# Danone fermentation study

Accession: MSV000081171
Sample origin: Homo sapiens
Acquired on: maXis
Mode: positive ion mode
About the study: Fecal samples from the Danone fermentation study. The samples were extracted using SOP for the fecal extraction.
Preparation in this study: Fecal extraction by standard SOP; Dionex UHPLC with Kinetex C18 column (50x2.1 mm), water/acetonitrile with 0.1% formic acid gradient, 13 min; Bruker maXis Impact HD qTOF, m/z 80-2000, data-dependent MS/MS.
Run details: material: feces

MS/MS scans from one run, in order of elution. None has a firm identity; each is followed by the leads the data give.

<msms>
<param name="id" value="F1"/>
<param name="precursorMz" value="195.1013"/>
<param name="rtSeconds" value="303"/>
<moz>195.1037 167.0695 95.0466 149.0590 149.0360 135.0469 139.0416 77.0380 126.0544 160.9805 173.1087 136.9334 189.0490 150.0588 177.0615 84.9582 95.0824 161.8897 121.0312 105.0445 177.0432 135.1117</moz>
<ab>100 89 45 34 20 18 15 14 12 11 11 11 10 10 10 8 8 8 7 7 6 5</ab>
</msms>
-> Mass differences fit C2H4 to 167.0695, C2H6O to 149.0590. Small ions: 135.1117 C5H15N2O2+, 77.0380 C6H5+. No formula scored well. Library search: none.

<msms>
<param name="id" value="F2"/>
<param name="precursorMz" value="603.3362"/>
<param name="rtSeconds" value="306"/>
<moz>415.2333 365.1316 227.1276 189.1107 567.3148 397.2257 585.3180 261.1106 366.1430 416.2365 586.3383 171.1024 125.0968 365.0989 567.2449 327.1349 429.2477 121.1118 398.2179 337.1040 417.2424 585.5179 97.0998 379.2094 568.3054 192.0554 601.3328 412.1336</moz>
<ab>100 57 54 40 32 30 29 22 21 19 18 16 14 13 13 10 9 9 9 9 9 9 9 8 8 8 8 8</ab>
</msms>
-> Ion formula C30H51O12+; adduct and structure open. A better scan would help confirm this.

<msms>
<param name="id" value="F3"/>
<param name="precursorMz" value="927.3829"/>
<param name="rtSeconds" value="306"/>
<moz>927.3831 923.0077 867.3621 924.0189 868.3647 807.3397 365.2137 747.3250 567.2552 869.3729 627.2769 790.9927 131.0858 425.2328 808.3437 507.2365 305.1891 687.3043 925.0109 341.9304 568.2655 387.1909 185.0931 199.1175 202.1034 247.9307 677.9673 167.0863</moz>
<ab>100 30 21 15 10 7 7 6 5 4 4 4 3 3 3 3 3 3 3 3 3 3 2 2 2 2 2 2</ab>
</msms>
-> Mass differences fit C2H4O2 to 867.3621. Small ions: 167.0863 C13H11+, 131.0858 C10H11+. No formula scored well. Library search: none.

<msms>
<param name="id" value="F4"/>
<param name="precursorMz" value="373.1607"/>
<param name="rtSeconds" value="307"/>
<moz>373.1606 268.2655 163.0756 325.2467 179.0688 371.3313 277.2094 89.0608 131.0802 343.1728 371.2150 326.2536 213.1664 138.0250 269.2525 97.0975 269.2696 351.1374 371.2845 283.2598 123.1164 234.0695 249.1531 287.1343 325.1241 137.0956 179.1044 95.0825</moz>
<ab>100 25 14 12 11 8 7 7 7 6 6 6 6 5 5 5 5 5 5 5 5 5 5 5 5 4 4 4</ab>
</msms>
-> Ion formula probably C19H26NaO6+. A better scan would help confirm this.

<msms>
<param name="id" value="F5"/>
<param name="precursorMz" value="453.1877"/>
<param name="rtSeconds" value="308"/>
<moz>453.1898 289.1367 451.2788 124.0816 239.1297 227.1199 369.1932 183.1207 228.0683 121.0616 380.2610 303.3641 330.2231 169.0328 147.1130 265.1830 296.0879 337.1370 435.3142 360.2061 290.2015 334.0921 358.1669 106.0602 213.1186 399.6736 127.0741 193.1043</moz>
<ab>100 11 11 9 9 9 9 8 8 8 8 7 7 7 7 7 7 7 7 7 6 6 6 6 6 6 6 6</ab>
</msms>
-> Ion formula probably C24H30NaO7+. This ion alone may not settle the call.

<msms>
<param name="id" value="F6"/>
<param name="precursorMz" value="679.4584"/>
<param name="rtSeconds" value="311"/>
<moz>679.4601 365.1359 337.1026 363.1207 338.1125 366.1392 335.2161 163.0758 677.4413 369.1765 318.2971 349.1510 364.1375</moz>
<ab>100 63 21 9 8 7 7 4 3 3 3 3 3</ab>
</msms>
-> Ion formula probably C33H68NaO12+. This ion alone may not settle the call.

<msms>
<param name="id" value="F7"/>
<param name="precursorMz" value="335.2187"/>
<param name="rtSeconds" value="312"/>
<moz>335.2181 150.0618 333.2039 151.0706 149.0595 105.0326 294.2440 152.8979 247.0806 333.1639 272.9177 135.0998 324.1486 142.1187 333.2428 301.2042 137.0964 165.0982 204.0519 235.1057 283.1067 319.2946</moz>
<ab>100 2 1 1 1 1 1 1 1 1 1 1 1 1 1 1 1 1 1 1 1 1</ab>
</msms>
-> Ion formula probably C18H32NaO4+. A better scan would help confirm this.

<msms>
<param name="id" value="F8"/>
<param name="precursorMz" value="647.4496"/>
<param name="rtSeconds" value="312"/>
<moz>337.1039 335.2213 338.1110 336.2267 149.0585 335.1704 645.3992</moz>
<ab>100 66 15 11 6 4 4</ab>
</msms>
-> Ion formula C36H64NaO8+; adduct and structure open. A better scan would help confirm this.
